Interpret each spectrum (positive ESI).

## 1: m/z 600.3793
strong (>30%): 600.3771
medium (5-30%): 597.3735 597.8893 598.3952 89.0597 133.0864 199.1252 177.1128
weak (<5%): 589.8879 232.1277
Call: Low-mass fragments fit 89.0597 C4H9O2+. Retention 6.3 min.

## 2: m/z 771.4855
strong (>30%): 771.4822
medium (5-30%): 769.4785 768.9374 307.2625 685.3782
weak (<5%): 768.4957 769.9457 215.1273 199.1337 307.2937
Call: Ion formula probably C41H71O13+. A better scan would help confirm this. Retention 6.2 min.

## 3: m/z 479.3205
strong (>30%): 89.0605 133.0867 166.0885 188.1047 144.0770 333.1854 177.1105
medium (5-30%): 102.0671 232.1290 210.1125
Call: Unassigned. Retention 6.3 min.

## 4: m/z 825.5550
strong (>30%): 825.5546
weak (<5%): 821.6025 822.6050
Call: Ion formula probably C40H82NaO15+. This ion alone may not settle the call. Retention 6.4 min.

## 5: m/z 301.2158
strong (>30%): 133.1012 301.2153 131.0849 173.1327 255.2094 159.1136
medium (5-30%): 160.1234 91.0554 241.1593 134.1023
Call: Ion formula C20H29O2+; adduct and structure open. Retention 6.3 min.

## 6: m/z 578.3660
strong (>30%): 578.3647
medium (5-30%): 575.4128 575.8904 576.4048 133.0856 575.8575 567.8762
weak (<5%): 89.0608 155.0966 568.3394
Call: Low-mass fragments fit 133.0856 C6H13O3+. Retention 6.3 min.

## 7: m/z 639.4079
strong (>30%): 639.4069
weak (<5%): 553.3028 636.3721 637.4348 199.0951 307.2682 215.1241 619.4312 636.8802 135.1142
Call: Ion formula probably C35H59O10+. A better scan would help confirm this. Retention 6.2 min.

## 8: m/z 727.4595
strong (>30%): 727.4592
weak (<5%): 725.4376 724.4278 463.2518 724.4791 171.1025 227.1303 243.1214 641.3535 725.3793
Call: Ion formula probably C39H67O12+. A better scan would help confirm this. Retention 6.2 min.

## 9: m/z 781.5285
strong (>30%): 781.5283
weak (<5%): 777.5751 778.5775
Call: Ion formula probably C38H78NaO14+. This ion alone may not settle the call. Retention 6.4 min.

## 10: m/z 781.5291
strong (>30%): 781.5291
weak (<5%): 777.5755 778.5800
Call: Ion formula probably C38H78NaO14+. This ion alone may not settle the call. Retention 6.4 min.

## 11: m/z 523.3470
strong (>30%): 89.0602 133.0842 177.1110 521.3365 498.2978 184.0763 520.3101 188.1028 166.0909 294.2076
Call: Low-mass fragments fit 89.0602 C4H9O2+. Retention 6.3 min.

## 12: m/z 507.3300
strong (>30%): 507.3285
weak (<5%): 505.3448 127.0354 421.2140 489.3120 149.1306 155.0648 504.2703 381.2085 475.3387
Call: Ion formula probably C29H47O7+. A better scan would help confirm this. Retention 6.3 min.

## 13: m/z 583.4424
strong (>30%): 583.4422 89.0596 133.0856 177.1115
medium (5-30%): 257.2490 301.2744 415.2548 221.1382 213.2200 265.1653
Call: [M+H]+ of C30H62O10; a weak lead is Polidocanol, CCCCCCCCCCCCOCCOCCOCCOCCOCCOCCOCCOCCOCCO or something close to it. Retention 6.4 min.
Structure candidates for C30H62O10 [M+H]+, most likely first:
- 0.58 Polidocanol, CCCCCCCCCCCCOCCOCCOCCOCCOCCOCCOCCOCCOCCO
- 0.42 other
Fragment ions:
- 583.4422 C30H63O10+ precursor
- 221.1382 C10H21O5+
- 213.2200 C14H29O+
- 177.1115 C8H17O4+
- 133.0856 C6H13O3+
- 89.0596 C4H9O2+

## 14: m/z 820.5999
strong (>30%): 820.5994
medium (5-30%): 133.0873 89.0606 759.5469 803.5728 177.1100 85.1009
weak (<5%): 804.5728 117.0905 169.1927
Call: Ion formula probably C40H86NO15+. A better scan would help confirm this. Retention 6.4 min.

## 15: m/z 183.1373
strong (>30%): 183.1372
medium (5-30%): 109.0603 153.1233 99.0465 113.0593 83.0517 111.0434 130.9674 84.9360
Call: Ion formula probably C11H19O2+. May be an in-source fragment. Retention 6.2 min.

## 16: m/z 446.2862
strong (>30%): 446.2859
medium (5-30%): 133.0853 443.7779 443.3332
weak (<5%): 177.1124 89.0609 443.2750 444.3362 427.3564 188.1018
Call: No annotation. Retention 6.4 min.

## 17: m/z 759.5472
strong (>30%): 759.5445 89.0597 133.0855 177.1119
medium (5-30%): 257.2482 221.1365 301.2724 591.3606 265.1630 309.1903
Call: [M+H]+ of C38H78O14; a weak lead is CCCCCCCCCCCCOCCOCCOCCOCCOCCOCCOCCOCCOCCOCCOCCOCCOCCO or something close to it. Likely class: Organooxygen compounds. Retention 6.4 min.
Structure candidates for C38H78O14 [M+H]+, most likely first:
- 0.38 CCCCCCCCCCCCOCCOCCOCCOCCOCCOCCOCCOCCOCCOCCOCCOCCOCCO
- 0.62 other
Fragment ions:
- 759.5445 C38H79O14+ precursor
- 309.1903 C14H29O7+
- 301.2724 C18H37O3+
- 265.1630 C12H25O6+
- 177.1119 C8H17O4+
- 133.0855 C6H13O3+
- 89.0597 C4H9O2+

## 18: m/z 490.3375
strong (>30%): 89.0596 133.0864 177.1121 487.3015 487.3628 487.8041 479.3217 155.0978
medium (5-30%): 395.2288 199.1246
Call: Low-mass fragments fit 89.0596 C4H9O2+. Retention 6.3 min.

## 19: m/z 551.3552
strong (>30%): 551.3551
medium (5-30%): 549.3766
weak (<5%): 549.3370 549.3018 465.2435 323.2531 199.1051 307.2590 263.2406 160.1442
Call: Ion formula C29H52NaO8+; adduct and structure open. This ion alone may not settle the call. Retention 6.3 min.

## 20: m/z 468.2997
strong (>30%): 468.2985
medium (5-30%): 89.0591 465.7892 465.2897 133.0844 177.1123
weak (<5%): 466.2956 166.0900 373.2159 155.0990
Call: Low-mass fragments fit 89.0591 C4H9O2+. Retention 6.4 min.

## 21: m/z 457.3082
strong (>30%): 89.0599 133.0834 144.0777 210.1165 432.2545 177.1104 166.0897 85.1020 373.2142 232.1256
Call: Low-mass fragments fit 89.0599 C4H9O2+. Retention 6.4 min.

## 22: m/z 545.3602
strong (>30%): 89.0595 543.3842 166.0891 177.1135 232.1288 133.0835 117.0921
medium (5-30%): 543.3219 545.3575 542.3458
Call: Low-mass fragments fit 89.0595 C4H9O2+. Retention 6.3 min.

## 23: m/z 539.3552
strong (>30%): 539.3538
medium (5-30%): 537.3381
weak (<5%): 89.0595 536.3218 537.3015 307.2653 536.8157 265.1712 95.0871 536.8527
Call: Ion formula probably C28H52NaO8+. Retention 6.3 min.

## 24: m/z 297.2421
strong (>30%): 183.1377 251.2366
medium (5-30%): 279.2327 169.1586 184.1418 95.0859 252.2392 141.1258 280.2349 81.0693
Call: Likely formula C18H32O3 ([M+H]+, ion C18H33O3+). Retention 6.2 min.
Fragment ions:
- 251.2366 C17H31O+
- 183.1377 C11H19O2+
- 169.1586 C11H21O+
- 95.0859 C7H11+
- 81.0693 C6H9+

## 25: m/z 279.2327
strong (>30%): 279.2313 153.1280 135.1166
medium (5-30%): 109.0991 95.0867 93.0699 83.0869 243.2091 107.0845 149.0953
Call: Ion formula probably C18H31O2+. Retention 6.2 min.

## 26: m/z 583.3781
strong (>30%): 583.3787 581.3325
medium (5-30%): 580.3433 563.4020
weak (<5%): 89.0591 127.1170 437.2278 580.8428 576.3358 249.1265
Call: Low-mass fragments fit 89.0591 C4H9O2+. Retention 6.2 min.

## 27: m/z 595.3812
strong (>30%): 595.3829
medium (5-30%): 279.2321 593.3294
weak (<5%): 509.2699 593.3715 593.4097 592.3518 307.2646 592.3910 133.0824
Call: Ion formula probably C33H55O9+. A better scan would help confirm this. Retention 6.2 min.

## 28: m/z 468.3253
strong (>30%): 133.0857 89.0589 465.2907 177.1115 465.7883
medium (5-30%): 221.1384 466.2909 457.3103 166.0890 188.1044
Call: Low-mass fragments fit 133.0857 C6H13O3+, 89.0589 C4H9O2+. Retention 6.3 min.

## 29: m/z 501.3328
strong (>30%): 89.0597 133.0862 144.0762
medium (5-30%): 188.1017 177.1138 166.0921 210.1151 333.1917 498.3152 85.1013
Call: Low-mass fragments fit 144.0762 C5H10N3O2+, 133.0862 C6H13O3+, 89.0597 C4H9O2+, 85.1013 C6H13+. Retention 6.3 min.

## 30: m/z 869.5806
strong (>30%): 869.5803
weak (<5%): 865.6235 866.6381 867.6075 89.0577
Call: Ion formula probably C42H86NaO16+. This ion alone may not settle the call. Retention 6.4 min.

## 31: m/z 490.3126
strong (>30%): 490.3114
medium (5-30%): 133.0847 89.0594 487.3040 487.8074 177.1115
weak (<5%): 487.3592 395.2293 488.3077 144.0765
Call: Low-mass fragments fit 144.0765 C5H10N3O2+, 89.0594 C4H9O2+. Retention 6.3 min.

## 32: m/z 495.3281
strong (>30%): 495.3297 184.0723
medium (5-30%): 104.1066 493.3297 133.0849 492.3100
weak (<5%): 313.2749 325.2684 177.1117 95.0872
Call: Low-mass fragments fit 104.1066 C5H14NO+. Retention 6.2 min.

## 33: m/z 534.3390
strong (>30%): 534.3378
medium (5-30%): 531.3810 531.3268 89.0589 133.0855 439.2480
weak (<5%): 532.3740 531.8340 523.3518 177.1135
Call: Low-mass fragments fit 133.0855 C6H13O3+, 89.0589 C4H9O2+. Retention 6.3 min.

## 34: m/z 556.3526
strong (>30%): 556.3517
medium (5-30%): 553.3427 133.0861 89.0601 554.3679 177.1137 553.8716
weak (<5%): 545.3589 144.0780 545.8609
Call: Low-mass fragments fit 133.0861 C6H13O3+, 89.0601 C4H9O2+. Retention 6.3 min.
